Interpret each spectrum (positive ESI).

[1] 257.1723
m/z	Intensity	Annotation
81.0720	117
83.0848	93	C6H11+
94.0294	121
97.0671	191
99.0451	148	C5H7O2+
113.0572	152
125.0613	93
125.0818	109
126.0627	93
127.1093	163
129.0639	89
137.0553	89
153.0887	101	C9H13O2+
154.1300	109
155.1033	148
159.1097	89
161.1360	89
164.0830	121
168.0818	136
175.1442	195
177.1101	136
182.0930	101
193.1562	654	C13H21O+
197.1489	179
205.1352	128
214.0598	93
221.1523	1000	C14H21O2+
222.1611	327
236.0766	93
239.1625	949	C14H23O3+
240.1400	105
240.1633	284
242.1486	140
247.0558	109
255.1673	121
257.1723	1000
Assignment: Tentative composition C14H25O4+. A better scan would help confirm this. Retention 228 s.

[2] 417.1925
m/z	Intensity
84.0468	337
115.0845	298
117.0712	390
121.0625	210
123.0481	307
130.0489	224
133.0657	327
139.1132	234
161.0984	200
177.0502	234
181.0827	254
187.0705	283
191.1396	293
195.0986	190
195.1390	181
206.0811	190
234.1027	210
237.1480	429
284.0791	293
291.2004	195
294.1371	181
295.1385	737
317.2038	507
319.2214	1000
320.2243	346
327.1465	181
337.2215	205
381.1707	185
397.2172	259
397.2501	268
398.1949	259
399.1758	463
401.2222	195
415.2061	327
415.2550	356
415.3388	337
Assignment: Tentative composition C20H33O7S+. A better scan would help confirm this. Much of the strong signal is not assigned to this ion. Retention 239 s.

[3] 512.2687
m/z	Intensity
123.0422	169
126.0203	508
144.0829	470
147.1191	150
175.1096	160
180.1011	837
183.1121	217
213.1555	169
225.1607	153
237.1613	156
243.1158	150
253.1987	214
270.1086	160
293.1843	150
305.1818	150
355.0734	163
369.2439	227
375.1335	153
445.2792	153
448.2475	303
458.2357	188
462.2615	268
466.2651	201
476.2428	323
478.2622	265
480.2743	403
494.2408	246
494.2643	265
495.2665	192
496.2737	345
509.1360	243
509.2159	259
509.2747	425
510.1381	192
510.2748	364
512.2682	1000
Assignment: Losses from the precursor: CH2O2 to 466.2651, 3 H2O to 458.2357. Retention 249 s.

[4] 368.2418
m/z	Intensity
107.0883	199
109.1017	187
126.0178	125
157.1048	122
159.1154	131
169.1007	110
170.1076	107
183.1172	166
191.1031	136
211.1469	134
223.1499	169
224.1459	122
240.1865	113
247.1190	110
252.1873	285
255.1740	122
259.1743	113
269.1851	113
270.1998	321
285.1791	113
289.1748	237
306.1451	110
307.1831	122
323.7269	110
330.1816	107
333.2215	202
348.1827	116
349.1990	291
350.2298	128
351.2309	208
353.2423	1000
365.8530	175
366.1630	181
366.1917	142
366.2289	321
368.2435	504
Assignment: Tentative composition C20H34NO5+. Retention 251 s.

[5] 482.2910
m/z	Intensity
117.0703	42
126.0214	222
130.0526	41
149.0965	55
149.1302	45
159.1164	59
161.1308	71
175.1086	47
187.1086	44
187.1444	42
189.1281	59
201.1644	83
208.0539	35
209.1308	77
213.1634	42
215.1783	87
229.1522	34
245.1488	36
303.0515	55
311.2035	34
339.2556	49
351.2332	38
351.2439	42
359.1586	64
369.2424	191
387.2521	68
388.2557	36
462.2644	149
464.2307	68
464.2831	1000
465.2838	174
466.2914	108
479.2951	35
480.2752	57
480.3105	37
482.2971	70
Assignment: Candidate ion formulas, none certain: C26H44NO5S+, score 0.86. Under C26H44NO5S+: fragment formulas: 464.2831 C26H42NO4S+, 215.1783 C16H23+, 213.1634 C16H21+, 209.1308 C16H17+, 161.1308 C12H17+, 159.1164 C12H15+, 149.1302 C11H17+, 149.0965 C10H13O+, 126.0214 C2H8NO3S+, 117.0703 C9H9+. Retention 255 s.

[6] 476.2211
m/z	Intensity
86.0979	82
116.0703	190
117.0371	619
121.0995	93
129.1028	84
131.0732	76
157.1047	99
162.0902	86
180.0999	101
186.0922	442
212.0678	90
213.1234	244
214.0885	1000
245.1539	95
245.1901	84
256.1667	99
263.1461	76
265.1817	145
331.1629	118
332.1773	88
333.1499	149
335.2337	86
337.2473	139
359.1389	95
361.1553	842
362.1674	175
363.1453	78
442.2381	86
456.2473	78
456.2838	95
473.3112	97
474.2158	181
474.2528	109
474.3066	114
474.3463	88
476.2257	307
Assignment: By mass alone: 129.1028 C6H13N2O+, 116.0703 C5H10NO2+. Retention 260 s.

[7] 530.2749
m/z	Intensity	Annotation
131.0867	84	C7H15S+
133.0977	100
143.0862	103	C11H11+
147.1160	200	C11H15+
149.1299	130
159.1171	105	C12H15+
160.1174	108
161.1351	137	C9H21S+
165.1246	85
175.1430	87
180.1072	92
182.1254	90
196.1406	101
213.1227	118
231.1475	90
241.1546	103
259.1720	79	C14H27O2S+
337.2467	213
338.2645	93	C20H36NO3+
355.2618	1000
356.2614	256	C20H38NO2S+
373.2260	108
373.2744	873
374.2766	203
394.2100	153
395.2941	98	C24H43O2S+
398.3201	95
411.2290	135
413.3057	127
415.3119	164
431.3067	97
458.3110	81	C24H44NO7+
471.2357	498	C24H39O7S+
475.3383	129
511.2561	106
528.2913	132
Assignment: Tentative composition C26H44NO8S+. A better scan would help confirm this. Retention 268 s.

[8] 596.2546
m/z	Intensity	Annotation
116.0683	143
122.0678	141
123.0783	110	C8H11O+
126.0225	208	C2H8NO3S+
147.1097	115
149.0859	112
164.1548	110
183.1230	124
208.0615	166	C7H14NO4S+
227.1426	312	C16H19O+
227.1780	135	C17H23+
248.0941	129	C10H18NO4S+
290.1529	132	C20H20NO+
303.1618	126	C15H27O4S+
319.2393	275	C24H31+
324.2284	135
337.2561	320
338.2611	138
343.1653	163
344.1663	407
345.1679	126
403.1884	115	C23H31O4S+
405.2456	138
462.2639	1000
463.2737	345	C23H43O7S+
468.2477	211
479.2668	121	C23H43O8S+
480.2727	733
482.2742	185
498.2827	514
499.2941	256
537.8346	129
577.3716	143
593.3231	601
593.4566	132
594.3354	284
Assignment: Tentative composition C26H46NO10S2+. Likely class: Steroids and steroid derivatives. Retention 284 s.
Ranked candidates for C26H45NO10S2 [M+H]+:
- 3-Sulfocholyltaurine, CC(CCC(=O)NCCS(=O)(=O)O)C1CCC2C3C(O)CC4CC(OS(=O)(=O)O)CCC4(C)C3CC(O)C12C 21%
- CC(CCC(=O)NCCS(=O)(=O)O)C1CCC2C3C(OS(=O)(=O)O)CC4CC(O)CCC4(C)C3CC(O)C12C 5%
- CC(CCC(=O)NCCS(=O)(=O)O)C1CCC2C3C(OS(=O)(=O)O)C(O)C4CC(O)CCC4(C)C3CCC12C 4%
- none of these 70%

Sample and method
Species: Mus musculus
Acquired on: maXis
Preparation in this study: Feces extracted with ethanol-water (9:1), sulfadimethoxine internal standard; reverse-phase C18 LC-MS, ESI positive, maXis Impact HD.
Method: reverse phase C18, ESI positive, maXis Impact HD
Strain: FVB
Treatment: high-fat diet
Health: FVB, NASH driven HCC
Material: feces
Extract: ethanol-water (9:1)
Antibiotics: none
Time: 5 months
Project: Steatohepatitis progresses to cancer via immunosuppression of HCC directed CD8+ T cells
